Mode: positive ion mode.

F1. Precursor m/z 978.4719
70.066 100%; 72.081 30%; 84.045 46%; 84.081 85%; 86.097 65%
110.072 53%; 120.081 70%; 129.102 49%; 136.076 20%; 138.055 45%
Low-mass fragments fit 138.055 C7H8NO2+, 120.081 C8H10N+, 110.072 C5H8N3+, 86.097 C5H12N+, 84.081 C5H10N+, 84.045 C4H6NO+, 72.081 C4H10N+, 70.066 C4H8N+. Possible markers: 120.081 (phenylalanine immonium), 110.072 (histidine immonium), 86.097 (leucine or isoleucine immonium). tR 5.0 min.

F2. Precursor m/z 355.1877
69.071 19% = C5H9+; 81.070 38% = C6H9+; 95.086 18% = C7H11+; 133.101 18% = C10H13+; 159.117 30% = C12H15+
218.869 47%; 308.898 57%; 331.818 18%; 337.177 100%; 355.189 71% = precursor
C20H28NaO4+; most likely C20H28O4 as [M+Na]+. No structure assigned. tR 5.2 min.

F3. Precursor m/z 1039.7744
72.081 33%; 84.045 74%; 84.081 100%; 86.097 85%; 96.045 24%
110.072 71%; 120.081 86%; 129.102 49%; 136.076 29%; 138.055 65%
Low-mass fragments fit 136.076 C8H10NO+, 129.102 C6H13N2O+, 120.081 C8H10N+, 110.072 C5H8N3+, 96.045 C5H6NO+, 86.097 C5H12N+, 84.081 C5H10N+, 84.045 C4H6NO+, 72.081 C4H10N+. Possible markers: 136.076 (tyrosine immonium), 120.081 (phenylalanine immonium), 110.072 (histidine immonium). tR 5.2 min.

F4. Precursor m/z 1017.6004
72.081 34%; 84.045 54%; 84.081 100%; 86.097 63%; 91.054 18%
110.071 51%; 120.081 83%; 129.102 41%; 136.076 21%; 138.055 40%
Low-mass fragments fit 120.081 C8H10N+, 110.071 C5H8N3+, 91.054 C7H7+, 86.097 C5H12N+, 84.081 C5H10N+, 84.045 C4H6NO+, 72.081 C4H10N+. Possible markers: 120.081 (phenylalanine immonium), 110.071 (histidine immonium), 91.054 (benzyl or tropylium). tR 5.4 min.

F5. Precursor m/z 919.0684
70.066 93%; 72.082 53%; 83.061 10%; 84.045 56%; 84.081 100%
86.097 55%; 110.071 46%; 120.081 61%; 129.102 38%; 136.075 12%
Low-mass fragments fit 120.081 C8H10N+, 110.071 C5H8N3+, 86.097 C5H12N+, 84.081 C5H10N+, 84.045 C4H6NO+, 83.061 C4H7N2+, 72.082 C4H10N+, 70.066 C4H8N+. Possible markers: 120.081 (phenylalanine immonium), 110.071 (histidine immonium), 86.097 (leucine or isoleucine immonium). tR 5.6 min.

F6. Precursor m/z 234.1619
55.055 23% = C4H7+; 57.071 25% = C4H9+; 69.070 21% = C5H9+; 81.071 15% = C6H9+; 83.086 36% = C6H11+
84.960 21%; 97.102 23% = C7H13+; 163.148 22%; 198.185 22% = C12H24NO+ loss of HCl; 234.162 100% = precursor
Tentative composition C12H25ClNO+. tR 6.2 min.
Possible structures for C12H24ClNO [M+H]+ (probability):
  12-chlorododecanamide, NC(=O)CCCCCCCCCCCCl (0.37)
  none of these (0.63)

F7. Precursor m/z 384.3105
57.071 86% = C4H9+; 89.060 67%; 121.065 58% = C8H9O+; 122.069 30%; 133.086 30%
165.091 32% = C10H13O2+; 166.094 16%; 271.154 60%; 272.157 100%; 384.314 29% = precursor
C22H42NO4+; most likely C22H38O4 as [M+NH4]+. No structure assigned. tR 6.9 min.

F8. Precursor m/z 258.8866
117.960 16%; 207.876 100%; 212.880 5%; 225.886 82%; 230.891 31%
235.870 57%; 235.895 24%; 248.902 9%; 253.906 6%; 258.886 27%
Probably not a sample metabolite as such: iron adduct ion, Fe2C4H5NO5+. tR 7.6 min.

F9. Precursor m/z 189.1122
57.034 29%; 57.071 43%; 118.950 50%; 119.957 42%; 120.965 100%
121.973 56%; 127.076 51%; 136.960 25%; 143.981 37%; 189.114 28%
Tentative composition C9H17O4+. Possibly formed in the source. Much of the strong signal is not assigned to this ion. tR 7.8 min.

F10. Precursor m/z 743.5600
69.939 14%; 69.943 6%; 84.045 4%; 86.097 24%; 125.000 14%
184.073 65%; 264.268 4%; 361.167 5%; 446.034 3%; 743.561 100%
Low-mass fragments fit 86.097 C5H12N+, 84.045 C4H6NO+. tR 8.2 min.

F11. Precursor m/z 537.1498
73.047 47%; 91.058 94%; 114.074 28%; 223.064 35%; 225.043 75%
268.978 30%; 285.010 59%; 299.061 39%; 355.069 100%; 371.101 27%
Likely siloxane background ion. tR 8.7 min.

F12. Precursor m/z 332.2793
58.066 32%; 91.055 100% = C7H7+; 95.086 17% = C7H11+; 97.065 6% = C6H9O+; 107.086 7% = C8H11+
109.102 9% = C8H13+; 119.085 6% = C9H11+; 135.117 25% = C10H15+; 191.179 8%; 240.269 19% = C16H34N+ loss of C2H4O4
Tentative composition C18H38NO4+. This spectrum alone may not be enough to confirm it. tR 8.9 min.

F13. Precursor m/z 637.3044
57.071 49% = C4H9+; 83.050 57% = C5H7O+; 91.055 8% = C7H7+; 105.070 8% = C8H9+; 147.117 58% = C11H15+
337.023 64% = C11H15O8P2+; 393.085 25%; 469.115 8%; 581.242 43% = C29H43O8P2+ loss of C4H8; 637.305 100% = precursor
Tentative composition C33H51O8P2+. tR 9.0 min.

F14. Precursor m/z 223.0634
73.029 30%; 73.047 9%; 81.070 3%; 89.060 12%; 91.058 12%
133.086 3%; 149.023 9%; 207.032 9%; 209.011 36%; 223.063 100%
Low-mass fragments fit 89.060 C4H9O2+, 81.070 C6H9+, 73.029 C3H5O2+. Possible markers: 89.060 (polyethylene glycol unit). tR 9.2 min.

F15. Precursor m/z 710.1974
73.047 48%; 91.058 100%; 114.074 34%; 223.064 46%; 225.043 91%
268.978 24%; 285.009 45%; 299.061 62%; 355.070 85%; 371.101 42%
Likely siloxane background ion. tR 9.4 min.

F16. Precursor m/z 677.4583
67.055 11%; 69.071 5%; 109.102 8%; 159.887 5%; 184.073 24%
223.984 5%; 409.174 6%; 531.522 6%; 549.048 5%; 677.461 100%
Low-mass fragments fit 109.102 C8H13+, 69.071 C5H9+, 67.055 C5H7+. tR 9.6 min.

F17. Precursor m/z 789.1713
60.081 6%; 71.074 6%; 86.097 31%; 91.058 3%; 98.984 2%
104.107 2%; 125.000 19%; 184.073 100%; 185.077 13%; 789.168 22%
Low-mass fragments fit 86.097 C5H12N+, 60.081 C3H10N+. tR 9.8 min.

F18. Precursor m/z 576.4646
57.071 29% = C4H9+; 65.976 8%; 71.086 14% = C5H11+; 73.029 40% = C3H5O2+; 77.006 8% = C2H5OS+
85.101 7% = C6H13+; 105.001 100% = C3H5O2S+; 315.177 7%; 345.208 7%; 531.407 24% = C30H59O5S+ loss of C2H7N
C32H66NO5S+; most likely C32H62O5S as [M+NH4]+. No structure assigned. Likely class: Carboxylic acids and derivatives. tR 10.0 min.
Possible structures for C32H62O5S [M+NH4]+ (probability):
  CCCCCCCCCCCCCOC(=O)CC[S+]([O-])CCC(=O)OCCCCCCCCCCCCC (in silico) (0.14)
  CCCCCCCCCCCCCCOC(=O)CC[S+]([O-])CCC(=O)OCCCCCCCCCCCC (in silico) (0.03)
  CCCCCCCCCCCCOC(=O)CCSCCC(=O)OCCCCCCCCCCCCCCO (in silico) (0.03)
  none of these (0.80)

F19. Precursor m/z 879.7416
67.055 12% = C5H7+; 69.071 3% = C5H9+; 81.071 14% = C6H9+; 83.086 3% = C6H11+; 95.086 10% = C7H11+
109.101 2% = C8H13+; 597.484 6%; 599.504 2%; 623.501 6% = C39H68NaO4+; 879.739 100% = precursor
C55H100NaO6+; most likely C55H100O6 as [M+Na]+. No structure assigned. Likely class: Glycerolipids. tR 10.5 min.

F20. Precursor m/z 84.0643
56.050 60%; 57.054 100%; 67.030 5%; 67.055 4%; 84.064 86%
Neutral losses: HCN to 57.054. tR 12.0 min.

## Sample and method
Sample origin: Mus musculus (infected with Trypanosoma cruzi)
Instrument: Q Exactive
Study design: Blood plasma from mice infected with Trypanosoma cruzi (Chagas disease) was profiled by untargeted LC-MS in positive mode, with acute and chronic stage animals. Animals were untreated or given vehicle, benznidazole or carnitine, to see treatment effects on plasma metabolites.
Treatment: untreated
Material: blood plasma
Latitude and longitude as deposited: 35.19 N, 97.44 W
Method: polar C18, positive mode, Q Exactive
Extract: methanol (100%)
Health: chronic Chagas disease
Data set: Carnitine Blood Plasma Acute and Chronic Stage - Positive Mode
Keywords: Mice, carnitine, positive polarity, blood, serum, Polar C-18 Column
